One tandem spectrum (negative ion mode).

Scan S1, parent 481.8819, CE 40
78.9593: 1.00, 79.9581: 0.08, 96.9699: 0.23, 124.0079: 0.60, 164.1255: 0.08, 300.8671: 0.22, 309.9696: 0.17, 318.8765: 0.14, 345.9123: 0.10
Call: Likely inorganic or metal-containing ion. RT 1.2 min.

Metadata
Species: Mus musculus
MS platform: Thermo Q Exactive HF hybrid Orbitrap
Study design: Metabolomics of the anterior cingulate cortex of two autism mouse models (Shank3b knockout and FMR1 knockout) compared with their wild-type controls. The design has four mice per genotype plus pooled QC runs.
Material: anterior cingulate cortex
Genotype: Shank3b knockout
Sample metadata: treatment: KO; sample source: Anterior Cingulate Cortex; chromatography: Reversed phase; Thermo Hypersil GOLD aQ (100 x 2.1mm,1.9um)
Dataset: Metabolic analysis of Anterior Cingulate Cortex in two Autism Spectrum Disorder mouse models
